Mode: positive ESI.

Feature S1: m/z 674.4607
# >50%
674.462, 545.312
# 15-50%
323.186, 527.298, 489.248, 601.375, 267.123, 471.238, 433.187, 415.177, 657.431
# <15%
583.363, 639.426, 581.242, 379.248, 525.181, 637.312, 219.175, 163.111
[M+NH4]+ of C39H60O8, probably CC(C)(C)c1cc(CCC(=O)OCC(CO)(CO)COC(=O)CCc2cc(C(C)(C)C)c(O)c(C(C)(C)C)c2)cc(C(C)(C)C)c1O. (p = 0.71). It comes off at 2.6 min.
Structure candidates for C39H60O8 [M+NH4]+, most likely first: CC(C)(C)c1cc(CCC(=O)OCC(CO)(CO)COC(=O)CCc2cc(C(C)(C)C)c(O)c(C(C)(C)C)c2)cc(C(C)(C)C)c1O 0.71; other 0.29
Fragment ions: 267.123 C14H19O5+; 323.186 C18H27O5+; 379.248 C22H35O5+; 433.187 C23H29O8+; 489.248 C27H37O8+; 545.312 C31H45O8+; 601.375 C35H53O8+; 639.426 C39H59O7+; 674.462 C39H64NO8+ (precursor)

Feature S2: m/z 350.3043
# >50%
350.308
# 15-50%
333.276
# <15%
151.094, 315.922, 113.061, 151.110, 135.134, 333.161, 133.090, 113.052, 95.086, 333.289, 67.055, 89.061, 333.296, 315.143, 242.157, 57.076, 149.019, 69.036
Best ion formula, uncertain: C22H40NO2+. A better scan would help confirm this. It comes off at 2.6 min.

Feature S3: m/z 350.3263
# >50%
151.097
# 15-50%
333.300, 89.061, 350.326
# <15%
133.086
Tentatively 2-[2-(2-tridecoxyethoxy)ethoxy]ethanol, CCCCCCCCCCCCCOCCOCCOCCO or a related isomer (C19H40O4, [M+NH4]+). Likely class: Organooxygen compounds. (p = 0.51). It comes off at 2.4 min.
Structure candidates for C19H40O4 [M+NH4]+, most likely first: 2-[2-(2-tridecoxyethoxy)ethoxy]ethanol, CCCCCCCCCCCCCOCCOCCOCCO 0.51; other 0.49
Fragment ions: 151.097 C6H15O4+; 333.300 C19H41O4+; 350.326 C19H44NO4+ (precursor)

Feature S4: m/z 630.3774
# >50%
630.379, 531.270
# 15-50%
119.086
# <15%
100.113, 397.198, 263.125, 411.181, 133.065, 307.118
Fragments with one fitting formula: 119.086 C9H11+, 100.113 C6H14N+. No confident formula. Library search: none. It comes off at 2.7 min.

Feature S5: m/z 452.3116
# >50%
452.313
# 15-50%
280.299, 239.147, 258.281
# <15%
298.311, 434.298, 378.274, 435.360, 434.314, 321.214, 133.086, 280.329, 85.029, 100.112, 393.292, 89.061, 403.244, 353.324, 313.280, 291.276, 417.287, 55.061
Tentatively the lipid LPE O-17:1 (C22H46NO6P, [M+H]+). A better scan would help confirm this. (p = 0.55). It comes off at 2.4 min.
Fragment ions: 85.029 C4H5O2+; 100.112 C6H14N+; 258.281 C16H36NO+; 280.299 C19H38N+; 298.311 C19H40NO+; 452.313 C22H47NO6P+ (precursor)

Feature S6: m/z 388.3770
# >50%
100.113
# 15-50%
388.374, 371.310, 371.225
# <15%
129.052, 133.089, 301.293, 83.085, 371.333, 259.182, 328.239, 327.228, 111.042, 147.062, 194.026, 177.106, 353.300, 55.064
Fragments with one fitting formula: 100.113 C6H14N+, 83.085 C6H11+. No confident formula. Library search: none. It comes off at 2.4 min.

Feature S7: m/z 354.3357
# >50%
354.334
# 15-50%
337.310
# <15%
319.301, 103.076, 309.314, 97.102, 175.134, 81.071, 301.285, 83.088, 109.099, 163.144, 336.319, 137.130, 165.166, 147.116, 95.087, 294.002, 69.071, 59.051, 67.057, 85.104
The ion is C22H44NO2+. A better scan would help confirm this. (p = 0.95). It comes off at 2.6 min.
Fragment ions: 69.071 C5H9+; 81.071 C6H9+; 97.102 C7H13+; 103.076 C5H11O2+; 309.314 C21H41O+; 319.301 C22H39O+; 337.310 C22H41O2+; 354.334 C22H44NO2+ (precursor)

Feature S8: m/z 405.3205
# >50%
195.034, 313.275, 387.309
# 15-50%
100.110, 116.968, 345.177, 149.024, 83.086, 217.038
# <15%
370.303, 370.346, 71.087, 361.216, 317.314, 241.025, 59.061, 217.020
Fragments with one fitting formula: 83.086 C6H11+, 59.061 C2H7N2+. No confident formula. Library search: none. It comes off at 2.5 min.

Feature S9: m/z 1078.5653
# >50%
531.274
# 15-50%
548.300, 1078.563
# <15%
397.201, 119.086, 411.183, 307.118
Best ion formula, uncertain: C66H80NO12+. Another ion of the same compound would help confirm this. Much of the strong signal is not assigned to this ion. It comes off at 2.3 min.

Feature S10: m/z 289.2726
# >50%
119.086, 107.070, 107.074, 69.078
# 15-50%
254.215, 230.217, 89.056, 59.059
Best ion formula, uncertain: C17H37O3+. A better scan would help confirm this. It comes off at 2.4 min.

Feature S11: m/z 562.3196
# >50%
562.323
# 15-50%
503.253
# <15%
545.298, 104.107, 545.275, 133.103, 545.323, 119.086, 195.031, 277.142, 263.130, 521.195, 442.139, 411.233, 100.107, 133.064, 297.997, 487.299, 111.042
Mass differences fit NH3 to 545.298. Fragments with one fitting formula: 119.086 C9H11+, 104.107 C5H14NO+. Possible markers: 104.107 (choline). No confident formula. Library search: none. It comes off at 2.6 min.

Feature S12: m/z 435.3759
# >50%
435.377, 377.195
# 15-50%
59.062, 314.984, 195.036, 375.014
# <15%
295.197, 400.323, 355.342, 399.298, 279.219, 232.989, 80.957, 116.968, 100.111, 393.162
Best ion formula, uncertain: C23H51N2O5+. Another ion of the same compound would help confirm this. It comes off at 2.3 min.

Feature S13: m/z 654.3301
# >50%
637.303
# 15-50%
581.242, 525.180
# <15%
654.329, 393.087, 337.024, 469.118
Tentatively CC(C)(C)c1ccc(OP2(=O)OCC3(CO2)COP(=O)(Oc2ccc(C(C)(C)C)cc2C(C)(C)C)OC3)c(C(C)(C)C)c1 (C33H50O8P2, [M+NH4]+). (p = 0.63). It comes off at 2.6 min.
Structure candidates for C33H50O8P2 [M+NH4]+, most likely first: CC(C)(C)c1ccc(OP2(=O)OCC3(CO2)COP(=O)(Oc2ccc(C(C)(C)C)cc2C(C)(C)C)OC3)c(C(C)(C)C)c1 0.63; other 0.37
Fragment ions: 393.087 C15H23O8P2+; 525.180 C25H35O8P2+; 581.242 C29H43O8P2+; 637.303 C33H51O8P2+; 654.329 C33H54NO8P2+ (precursor)

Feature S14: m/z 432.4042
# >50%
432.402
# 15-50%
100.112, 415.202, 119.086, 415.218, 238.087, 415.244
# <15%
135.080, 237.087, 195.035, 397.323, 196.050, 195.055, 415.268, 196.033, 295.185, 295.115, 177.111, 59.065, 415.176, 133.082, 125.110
Fragments with one fitting formula: 119.086 C9H11+, 100.112 C6H14N+. No confident formula. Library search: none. It comes off at 2.4 min.

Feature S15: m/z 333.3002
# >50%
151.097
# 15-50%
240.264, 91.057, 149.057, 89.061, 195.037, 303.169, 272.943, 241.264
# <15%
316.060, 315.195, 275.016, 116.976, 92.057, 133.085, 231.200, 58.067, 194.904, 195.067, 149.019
Best ion formula, uncertain: C19H41O4+. A better scan would help confirm this. It comes off at 2.3 min.

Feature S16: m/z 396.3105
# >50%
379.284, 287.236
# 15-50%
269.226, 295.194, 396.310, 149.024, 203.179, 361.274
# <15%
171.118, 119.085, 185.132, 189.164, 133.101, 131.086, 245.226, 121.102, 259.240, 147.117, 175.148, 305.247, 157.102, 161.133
Tentatively the lipid MG 20:4 (C23H38O4, [M+NH4]+). (p = 0.65). It comes off at 2.3 min.
Fragment ions: 119.085 C9H11+; 121.102 C9H13+; 131.086 C10H11+; 133.101 C10H13+; 147.117 C11H15+; 149.024 C8H5O3+; 157.102 C12H13+; 161.133 C12H17+; 171.118 C13H15+; 175.148 C13H19+; 185.132 C14H17+; 189.164 C14H21+; 203.179 C15H23+; 245.226 C18H29+; 269.226 C20H29+; 287.236 C20H31O+; 305.247 C20H33O2+; 361.274 C23H37O3+; 379.284 C23H39O4+; 396.310 C23H42NO4+ (precursor)

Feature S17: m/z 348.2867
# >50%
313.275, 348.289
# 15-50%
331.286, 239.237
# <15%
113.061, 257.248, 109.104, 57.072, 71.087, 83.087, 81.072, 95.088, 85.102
Tentatively the lipid NAE 18:1 (C20H39NO2, [M+Na]+). Another ion of the same compound would help confirm this. (p = 0.52). It comes off at 2.6 min.
Fragment ions: 113.061 C6H9O2+; 239.237 C16H31O+; 257.248 C16H33O2+; 348.289 C20H39NNaO2+ (precursor)

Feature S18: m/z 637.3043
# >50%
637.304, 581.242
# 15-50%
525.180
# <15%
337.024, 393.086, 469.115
Best ion formula, uncertain: C33H51O8P2+. Another ion of the same compound would help confirm this. (p = 0.75). It comes off at 2.7 min.
Fragment ions: 337.024 C11H15O8P2+; 393.086 C15H23O8P2+; 469.115 C21H27O8P2+; 525.180 C25H35O8P2+; 581.242 C29H43O8P2+; 637.304 C33H51O8P2+ (precursor)

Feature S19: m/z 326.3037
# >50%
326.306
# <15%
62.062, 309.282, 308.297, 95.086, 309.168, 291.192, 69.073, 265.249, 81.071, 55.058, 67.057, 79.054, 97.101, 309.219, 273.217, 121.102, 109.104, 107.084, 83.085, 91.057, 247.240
The ion is C20H40NO2+. A better scan would help confirm this. It comes off at 2.6 min.

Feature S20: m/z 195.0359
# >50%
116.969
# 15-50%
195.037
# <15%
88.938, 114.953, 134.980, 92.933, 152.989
Likely inorganic or metal-containing ion. (p = 0.80). It comes off at 2.5 min.

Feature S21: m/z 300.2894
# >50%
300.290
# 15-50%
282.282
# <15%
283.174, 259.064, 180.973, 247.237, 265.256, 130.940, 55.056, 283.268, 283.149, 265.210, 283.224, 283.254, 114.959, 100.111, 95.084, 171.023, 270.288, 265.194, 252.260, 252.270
The ion is C18H38NO2+. A better scan would help confirm this. It comes off at 2.5 min.

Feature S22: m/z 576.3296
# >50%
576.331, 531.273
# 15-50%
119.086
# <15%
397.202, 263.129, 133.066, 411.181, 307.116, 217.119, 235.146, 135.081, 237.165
Mass differences fit C2H7N to 531.273. Fragments with one fitting formula: 119.086 C9H11+. Tentative formulas, best first: C28H51NO9P+ (score 0.39, explains 87%); C35H46NO6+ (score 0.33, explains 84%). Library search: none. It comes off at 2.3 min.

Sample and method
Sample origin: Mus musculus
Method: QTOF positive mode
Material: sciatic nerve
Time: 36 weeks of age
Strain: BL6 (C57BL/6J)
Genotype: db/+ heterozygote
Treatment: control diet
Title: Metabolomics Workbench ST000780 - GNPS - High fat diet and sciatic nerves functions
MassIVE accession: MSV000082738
